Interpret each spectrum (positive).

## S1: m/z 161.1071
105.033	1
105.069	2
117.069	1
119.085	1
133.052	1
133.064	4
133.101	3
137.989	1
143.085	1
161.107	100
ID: Ion formula C10H13N2+; adduct and structure open. It comes off at 0.6 min.

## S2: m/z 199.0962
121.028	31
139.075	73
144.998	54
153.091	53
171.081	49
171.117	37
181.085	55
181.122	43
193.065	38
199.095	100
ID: Ion formula C10H15O4+; adduct and structure open. It comes off at 0.8 min.

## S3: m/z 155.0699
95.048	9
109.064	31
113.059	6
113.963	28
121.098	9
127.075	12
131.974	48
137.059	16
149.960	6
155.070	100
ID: Ion formula probably C8H11O3+. Possibly formed in the source. It comes off at 1.5 min.

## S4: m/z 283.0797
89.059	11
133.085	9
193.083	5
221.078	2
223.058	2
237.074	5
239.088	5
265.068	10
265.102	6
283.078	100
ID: Precursor loses CH2O2 to 237.074, C2H4O2 to 223.058. By mass alone: 133.085 C6H13O3+, 89.059 C4H9O2+. Formula: undetermined. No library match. It comes off at 2.3 min.

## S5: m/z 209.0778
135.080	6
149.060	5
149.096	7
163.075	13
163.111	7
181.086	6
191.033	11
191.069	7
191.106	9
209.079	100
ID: Formula: undetermined. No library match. It comes off at 3.2 min.

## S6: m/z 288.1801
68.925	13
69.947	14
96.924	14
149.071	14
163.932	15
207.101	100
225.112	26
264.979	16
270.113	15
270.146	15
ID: Ion formula probably C14H26NO5+. This scan alone may not settle the call. It comes off at 3.4 min.
Peak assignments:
  225.112 = C12H17O4+ (loss of C2H9NO)
  207.101 = C12H15O3+ (loss of C2H11NO2)
Candidates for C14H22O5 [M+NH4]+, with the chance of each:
  CCOC1OC(C(=O)O)=CC(C2CC2)C1CCCO, p=17%
  not listed, p=83%

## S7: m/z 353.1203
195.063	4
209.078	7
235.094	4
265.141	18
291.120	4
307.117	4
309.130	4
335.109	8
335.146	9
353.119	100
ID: Likely formula C15H22O8 ([M+Na]+, ion C15H22NaO8+). It comes off at 3.7 min.
Peak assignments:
  353.119 = C15H22NaO8+ precursor
  335.109 = C15H20NaO7+ (loss of H2O)
  309.130 = C14H22NaO6+ (loss of CO2)
  291.120 = C14H20NaO5+ (loss of CH2O3)
  265.141 = C13H22NaO4+ (loss of C2O4)
  235.094 = C11H16NaO4+
  209.078 = C9H14NaO4+

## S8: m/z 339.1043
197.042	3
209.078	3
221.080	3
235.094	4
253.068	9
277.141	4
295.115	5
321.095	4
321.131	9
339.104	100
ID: Likely formula C14H20O8 ([M+Na]+, ion C14H20NaO8+). It comes off at 3.8 min.
Peak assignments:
  339.104 = C14H20NaO8+ precursor
  253.068 = C10H14NaO6+ (loss of C4H6O2)
  235.094 = C11H16NaO4+
  221.080 = C12H13O4+
  209.078 = C9H14NaO4+
  197.042 = C7H10NaO5+

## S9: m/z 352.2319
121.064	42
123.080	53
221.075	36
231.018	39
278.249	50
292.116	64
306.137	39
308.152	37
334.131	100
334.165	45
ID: Ion formula probably C16H34NO7+. Another ion of the same compound would help confirm this. It comes off at 4.4 min.

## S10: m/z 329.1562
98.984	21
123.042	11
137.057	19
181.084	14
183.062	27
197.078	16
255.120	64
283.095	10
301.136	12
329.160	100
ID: Formula: undetermined. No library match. It comes off at 4.4 min.

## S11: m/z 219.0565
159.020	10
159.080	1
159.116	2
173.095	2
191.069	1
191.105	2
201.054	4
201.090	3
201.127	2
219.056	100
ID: Ion formula probably C12H12O2P+. It comes off at 4.8 min.

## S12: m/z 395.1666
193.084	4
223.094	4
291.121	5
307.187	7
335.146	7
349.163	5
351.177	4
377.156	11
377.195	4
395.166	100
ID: Likely formula C18H28O8 ([M+Na]+, ion C18H28NaO8+). This scan alone may not settle the call. It comes off at 5.1 min.
Peak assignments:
  395.166 = C18H28NaO8+ precursor
  377.156 = C18H26NaO7+ (loss of H2O)
  351.177 = C17H28NaO6+ (loss of CO2)
  335.146 = C16H24NaO6+ (loss of C2H4O2)
  307.187 = C16H28NaO4+ (loss of C2O4)
  291.121 = C16H19O5+

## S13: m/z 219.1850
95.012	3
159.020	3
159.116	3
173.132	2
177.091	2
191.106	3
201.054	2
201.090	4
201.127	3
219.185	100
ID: By mass alone: 173.132 C13H17+, 159.116 C12H15+. Formula: undetermined. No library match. It comes off at 5.2 min.

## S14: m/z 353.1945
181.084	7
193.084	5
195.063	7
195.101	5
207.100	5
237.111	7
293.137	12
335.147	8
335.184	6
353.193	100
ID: Precursor loses H2O to 335.184. Formula: undetermined. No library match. It comes off at 5.4 min.

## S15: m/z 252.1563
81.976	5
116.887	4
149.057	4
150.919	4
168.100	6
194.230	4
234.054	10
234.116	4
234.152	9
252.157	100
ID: Ion formula C12H23NNaO3+; adduct and structure open. Another ion of the same compound would help confirm this. It comes off at 5.8 min.

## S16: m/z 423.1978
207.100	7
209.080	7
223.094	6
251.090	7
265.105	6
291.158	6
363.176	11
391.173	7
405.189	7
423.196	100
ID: Ion formula probably C20H32NaO8+. It comes off at 5.9 min.
Peak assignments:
  423.196 = C20H32NaO8+ precursor
  363.176 = C18H28NaO6+ (loss of C2H4O2)
  291.158 = C17H23O4+
  265.105 = C14H17O5+
  251.090 = C13H15O5+
  209.080 = C11H13O4+
  207.100 = C12H15O3+

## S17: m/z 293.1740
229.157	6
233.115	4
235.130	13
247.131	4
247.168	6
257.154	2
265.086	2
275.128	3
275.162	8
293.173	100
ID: Ion formula C17H25O4+; adduct and structure open. It comes off at 6.0 min.
Peak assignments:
  293.173 = C17H25O4+ precursor
  275.162 = C17H23O3+ (loss of H2O)
  247.168 = C16H23O2+ (loss of CH2O2)
  247.131 = C15H19O3+ (loss of C2H6O)
  229.157 = C16H21O+ (loss of CH2O2 + H2O)

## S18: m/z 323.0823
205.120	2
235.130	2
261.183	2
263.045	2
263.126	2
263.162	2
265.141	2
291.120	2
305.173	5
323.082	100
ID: Formula: undetermined. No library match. It comes off at 6.2 min.

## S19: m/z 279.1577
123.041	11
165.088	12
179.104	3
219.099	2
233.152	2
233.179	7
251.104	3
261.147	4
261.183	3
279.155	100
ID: Precursor loses H2O to 261.147, CH2O2 to 233.152. Formula: undetermined. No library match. It comes off at 6.9 min.

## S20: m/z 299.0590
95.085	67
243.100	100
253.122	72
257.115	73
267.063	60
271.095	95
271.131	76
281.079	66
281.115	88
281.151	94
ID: Ion formula C19H13ClNa+; adduct and structure open. Another ion of the same compound would help confirm this. It comes off at 7.2 min.

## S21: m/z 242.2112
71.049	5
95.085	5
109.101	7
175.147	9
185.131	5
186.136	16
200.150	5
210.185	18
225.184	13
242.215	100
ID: Precursor loses NH3 to 225.184, CH4O to 210.185. By mass alone: 109.101 C8H13+, 95.085 C7H11+, 71.049 C4H7O+. Formula: undetermined. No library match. It comes off at 8.2 min.

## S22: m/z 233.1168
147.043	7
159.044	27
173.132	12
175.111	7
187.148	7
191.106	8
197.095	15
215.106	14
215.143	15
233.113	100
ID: Likely formula C14H16O3 ([M+H]+, ion C14H17O3+). It comes off at 8.3 min.
Peak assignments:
  215.106 = C14H15O2+ (loss of H2O)
  197.095 = C14H13O+ (loss of 2 H2O)
  191.106 = C12H15O2+ (loss of C2H2O)
  175.111 = C12H15O+ (loss of C2H2O2)
  159.044 = C10H7O2+ (loss of C4H10O)
  147.043 = C9H7O2+ (loss of C5H10O)

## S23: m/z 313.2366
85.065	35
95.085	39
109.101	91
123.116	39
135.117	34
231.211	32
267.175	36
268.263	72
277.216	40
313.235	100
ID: Ion formula probably C18H33O4+. It comes off at 8.6 min.
Peak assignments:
  313.235 = C18H33O4+ precursor
  277.216 = C18H29O2+ (loss of 2 H2O)
  135.117 = C10H15+
  123.116 = C9H15+
  109.101 = C8H13+
  95.085 = C7H11+
  85.065 = C5H9O+

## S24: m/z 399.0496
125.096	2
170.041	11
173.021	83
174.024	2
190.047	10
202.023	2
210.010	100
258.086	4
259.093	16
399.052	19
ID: Likely Fluopyram, O=C(NCCc1ncc(C(F)(F)F)cc1Cl)c1ccccc1C(F)(F)F (C16H11ClF6N2O, [M+H]+). What was isolated is the M+2 isotope of that ion. It comes off at 8.7 min.

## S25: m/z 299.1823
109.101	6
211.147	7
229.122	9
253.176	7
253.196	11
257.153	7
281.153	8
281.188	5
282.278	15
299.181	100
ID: Precursor loses CH2O2 to 253.176. By mass alone: 109.101 C8H13+. Formula: undetermined. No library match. It comes off at 8.8 min.

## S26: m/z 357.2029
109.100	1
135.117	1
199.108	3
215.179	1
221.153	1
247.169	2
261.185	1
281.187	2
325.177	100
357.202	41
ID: Ion formula probably C20H30NaO4+. It comes off at 8.8 min.
Peak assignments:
  357.202 = C20H30NaO4+ precursor
  325.177 = C19H26NaO3+ (loss of CH4O)
Candidates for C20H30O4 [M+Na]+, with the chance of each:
  COC1CC(C)C=C2C=CC(C)C(CCC3CC(O)CC(=O)O3)C21, p=20%
  not listed, p=80%

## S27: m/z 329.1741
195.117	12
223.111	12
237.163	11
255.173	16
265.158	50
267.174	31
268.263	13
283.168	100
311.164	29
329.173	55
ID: Likely formula C20H24O4 ([M+H]+, ion C20H25O4+). It comes off at 8.8 min.
Peak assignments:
  329.173 = C20H25O4+ precursor
  283.168 = C19H23O2+ (loss of CH2O2)
  267.174 = C19H23O+ (loss of CH2O3)
  265.158 = C19H21O+ (loss of CH2O2 + H2O)
  255.173 = C18H23O+ (loss of C2H2O3)
  237.163 = C18H21+ (loss of C2H4O4)
  223.111 = C16H15O+
  195.117 = C15H15+

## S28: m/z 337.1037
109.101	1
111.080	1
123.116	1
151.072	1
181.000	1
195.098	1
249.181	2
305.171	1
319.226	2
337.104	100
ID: Ion formula probably C18H18NaO5+. This scan alone may not settle the call. It comes off at 8.9 min.

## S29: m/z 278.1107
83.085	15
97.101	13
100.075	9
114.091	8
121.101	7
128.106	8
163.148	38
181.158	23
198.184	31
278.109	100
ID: Ion formula probably C12H25BrNO+. It comes off at 8.9 min.
Peak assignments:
  278.109 = C12H25BrNO+ precursor
  198.184 = C12H24NO+ (loss of HBr)
  128.106 = C7H14NO+
  121.101 = C9H13+
  114.091 = C6H12NO+
  100.075 = C5H10NO+
  97.101 = C7H13+
  83.085 = C6H11+
Candidates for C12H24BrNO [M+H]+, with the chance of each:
  12-bromododecanamide, NC(=O)CCCCCCCCCCCBr, p=37%
  not listed, p=63%

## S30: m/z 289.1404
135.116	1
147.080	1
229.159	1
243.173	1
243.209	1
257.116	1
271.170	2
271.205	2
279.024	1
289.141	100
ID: Ion formula probably C15H22NaO4+. Possibly formed in the source. It comes off at 9.0 min.

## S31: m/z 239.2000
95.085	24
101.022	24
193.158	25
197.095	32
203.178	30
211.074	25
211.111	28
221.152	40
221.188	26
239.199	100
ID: Likely formula C15H26O2 ([M+H]+, ion C15H27O2+). It comes off at 9.0 min.

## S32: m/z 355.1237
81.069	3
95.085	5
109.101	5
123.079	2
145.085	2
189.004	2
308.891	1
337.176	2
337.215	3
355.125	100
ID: By mass alone: 145.085 C7H13O3+, 123.079 C8H11O+, 109.101 C8H13+, 95.085 C7H11+, 81.069 C6H9+. Tentative formulas, best first: C14H19N4O7+ (score 0.13, explains 39%). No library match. It comes off at 9.0 min.

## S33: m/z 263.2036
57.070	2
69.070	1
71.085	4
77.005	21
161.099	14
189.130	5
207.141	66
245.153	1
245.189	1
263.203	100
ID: Precursor loses C4H8 to 207.141. By mass alone: 71.085 C5H11+. Tentative formulas, best first: C14H31O2S+ (score 0.24, explains 87%). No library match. It comes off at 9.3 min.

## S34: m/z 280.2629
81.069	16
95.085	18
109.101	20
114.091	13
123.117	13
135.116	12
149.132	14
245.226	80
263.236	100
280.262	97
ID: Likely the lipid FA 18:2 amide (C18H33NO, [M+H]+). It comes off at 9.5 min.
Peak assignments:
  280.262 = C18H34NO+ precursor
  263.236 = C18H31O+ (loss of NH3)
  245.226 = C18H29+ (loss of H2O + NH3)
  149.132 = C11H17+
  135.116 = C10H15+
  123.117 = C9H15+
  114.091 = C6H12NO+
  109.101 = C8H13+
  95.085 = C7H11+
  81.069 = C6H9+

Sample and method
Source given for the study: environmental samples
Mass spectrometer: LTQ Orbitrap Elite
Study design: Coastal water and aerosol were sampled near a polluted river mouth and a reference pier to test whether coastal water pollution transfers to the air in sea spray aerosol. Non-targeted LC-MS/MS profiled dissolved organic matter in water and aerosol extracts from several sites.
Material: aerosol
Latitude and longitude as deposited: 32.87 N, 117.25 W
Method: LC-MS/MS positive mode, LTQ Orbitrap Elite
Setting: coastal air
Data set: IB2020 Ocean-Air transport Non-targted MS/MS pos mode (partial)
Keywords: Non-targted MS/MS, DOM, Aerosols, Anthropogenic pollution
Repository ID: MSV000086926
